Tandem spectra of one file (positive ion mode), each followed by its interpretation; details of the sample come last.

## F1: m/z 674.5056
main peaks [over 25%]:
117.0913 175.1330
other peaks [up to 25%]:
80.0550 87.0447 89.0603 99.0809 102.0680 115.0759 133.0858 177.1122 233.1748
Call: Assigned ions: 233.1748 C12H25O4+, 175.1330 C9H19O3+, 133.0858 C6H13O3+, 117.0913 C6H13O2+, 115.0759 C6H11O2+, 89.0603 C4H9O2+. [M+NH4]+ of C33H68O12; best candidate, uncertain: PPG (11), CC(O)COC(C)COC(C)COC(C)COC(C)COC(C)COC(C)COC(C)COC(C)COC(C)COC(C)CO. Retention time: 5.6 min.
Ranked candidates for C33H68O12 [M+NH4]+: PPG (11), CC(O)COC(C)COC(C)COC(C)COC(C)COC(C)COC(C)COC(C)COC(C)COC(C)COC(C)CO (69%); not listed (31%)

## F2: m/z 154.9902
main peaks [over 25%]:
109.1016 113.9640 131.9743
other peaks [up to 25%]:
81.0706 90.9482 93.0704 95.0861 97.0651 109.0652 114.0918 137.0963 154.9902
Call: Probably not a sample metabolite as such: iron adduct ion, FeC4H7N2O+. Retention time: 5.6 min.

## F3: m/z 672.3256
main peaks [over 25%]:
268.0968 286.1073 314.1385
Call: Ranked ion formulas (unconfirmed): C32H50NO14+, score 0.18. Retention time: 5.7 min.

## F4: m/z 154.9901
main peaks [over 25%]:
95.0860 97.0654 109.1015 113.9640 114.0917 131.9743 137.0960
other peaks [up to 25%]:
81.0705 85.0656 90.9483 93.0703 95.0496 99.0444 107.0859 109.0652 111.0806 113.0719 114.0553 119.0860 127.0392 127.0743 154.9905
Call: Probably not a sample metabolite as such: iron adduct ion, FeC4H7N2O+. Retention time: 5.8 min.

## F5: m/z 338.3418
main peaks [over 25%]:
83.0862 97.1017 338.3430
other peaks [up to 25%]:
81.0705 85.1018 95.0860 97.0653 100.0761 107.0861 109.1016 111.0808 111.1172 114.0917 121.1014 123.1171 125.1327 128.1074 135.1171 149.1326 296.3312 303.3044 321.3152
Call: Fragments: 321.3152 C22H41O+, 111.1172 C8H15+, 97.1017 C7H13+, 95.0860 C7H11+, 83.0862 C6H11+, 81.0705 C6H9+. C22H44NO+; most likely C22H43NO as [M+H]+. No structure assigned. Likely class: Fatty Acyls. Retention time: 5.8 min.

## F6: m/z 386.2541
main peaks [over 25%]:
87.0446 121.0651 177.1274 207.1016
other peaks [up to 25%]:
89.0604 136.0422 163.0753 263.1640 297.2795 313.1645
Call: Fragments: 207.1016 C12H15O3+, 177.1274 C12H17O+, 121.0651 C8H9O+, 87.0446 C4H7O2+. Likely Cc1cc(CCC(=O)OCCOCCOCCO)cc(C(C)(C)C)c1O (C20H32O6, [M+NH4]+). Likely class: Benzene and substituted derivatives. Retention time: 5.8 min.
Ranked candidates for C20H32O6 [M+NH4]+: Cc1cc(CCC(=O)OCCOCCOCCO)cc(C(C)(C)C)c1O (71%); not listed (29%)

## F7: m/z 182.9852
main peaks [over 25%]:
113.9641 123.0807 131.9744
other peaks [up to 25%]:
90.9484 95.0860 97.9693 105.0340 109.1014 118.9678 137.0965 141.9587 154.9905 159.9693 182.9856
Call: Reads as inorganic or metal-containing ion. Retention time: 5.9 min.

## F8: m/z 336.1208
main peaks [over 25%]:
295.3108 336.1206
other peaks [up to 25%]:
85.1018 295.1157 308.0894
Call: Best ion formula, uncertain: C18H19NNaO4+. Retention time: 5.9 min.

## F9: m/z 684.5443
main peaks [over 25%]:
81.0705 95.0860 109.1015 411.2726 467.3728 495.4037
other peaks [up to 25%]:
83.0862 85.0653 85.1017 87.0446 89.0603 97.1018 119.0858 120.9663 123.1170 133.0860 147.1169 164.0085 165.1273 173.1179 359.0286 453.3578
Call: Best ion formula, uncertain: C39H74NO8+. Retention time: 5.9 min.

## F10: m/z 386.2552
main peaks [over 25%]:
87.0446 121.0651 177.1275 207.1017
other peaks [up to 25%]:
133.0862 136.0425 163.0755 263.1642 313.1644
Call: Peaks explained: 207.1017 C12H15O3+, 177.1275 C12H17O+. Likely Cc1cc(CCC(=O)OCCOCCOCCO)cc(C(C)(C)C)c1O (C20H32O6, [M+NH4]+). Likely class: Benzene and substituted derivatives. Retention time: 6.0 min.
Ranked candidates for C20H32O6 [M+NH4]+: Cc1cc(CCC(=O)OCCOCCOCCO)cc(C(C)(C)C)c1O (72%); not listed (28%)

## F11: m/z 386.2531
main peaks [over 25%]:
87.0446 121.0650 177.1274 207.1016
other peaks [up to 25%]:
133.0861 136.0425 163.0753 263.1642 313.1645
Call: Likely Cc1cc(CCC(=O)OCCOCCOCCO)cc(C(C)(C)C)c1O (C20H32O6, [M+NH4]+). Likely class: Benzene and substituted derivatives. Retention time: 6.0 min.
Ranked candidates for C20H32O6 [M+NH4]+: Cc1cc(CCC(=O)OCCOCCOCCO)cc(C(C)(C)C)c1O (72%); not listed (28%)

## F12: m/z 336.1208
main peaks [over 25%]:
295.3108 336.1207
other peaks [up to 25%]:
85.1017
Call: Best ion formula, uncertain: C18H19NNaO4+. Retention time: 6.0 min.

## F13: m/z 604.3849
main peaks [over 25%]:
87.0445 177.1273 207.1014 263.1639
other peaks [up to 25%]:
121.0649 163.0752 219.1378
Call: Fragments: 263.1639 C16H23O3+, 207.1014 C12H15O3+, 177.1273 C12H17O+, 87.0445 C4H7O2+. Likely Cc1cc(CCC(=O)OCCOCCOCCOC(=O)CCc2cc(C)c(O)c(C(C)(C)C)c2)cc(C(C)(C)C)c1O (C34H50O8, [M+NH4]+). Likely class: Benzene and substituted derivatives. Retention time: 6.0 min.
Ranked candidates for C34H50O8 [M+NH4]+: Cc1cc(CCC(=O)OCCOCCOCCOC(=O)CCc2cc(C)c(O)c(C(C)(C)C)c2)cc(C(C)(C)C)c1O (85%); not listed (15%)

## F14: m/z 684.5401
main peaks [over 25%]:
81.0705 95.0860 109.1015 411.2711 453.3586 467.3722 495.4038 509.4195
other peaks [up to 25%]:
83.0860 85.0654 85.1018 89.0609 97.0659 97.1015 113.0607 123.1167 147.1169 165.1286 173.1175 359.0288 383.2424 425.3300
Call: Best ion formula, uncertain: C39H74NO8+. Retention time: 6.0 min.

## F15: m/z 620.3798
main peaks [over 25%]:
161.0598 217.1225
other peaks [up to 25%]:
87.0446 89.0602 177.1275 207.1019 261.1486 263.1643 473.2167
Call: C34H54NO9+; most likely C34H50O9 as [M+NH4]+. No structure assigned. Retention time: 6.1 min.

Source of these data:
Mass spectrometer: Q Exactive
Study design: The design appears to include several culture groups (coded 1, 2 and C) with blanks and a pooled QC.
Preparation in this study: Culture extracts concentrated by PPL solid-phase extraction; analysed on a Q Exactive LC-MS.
Sample metadata: run type: pooled QC
Project: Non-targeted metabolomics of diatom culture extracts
Tags: Diatom, Exometabolome, Environmental Metabolomics
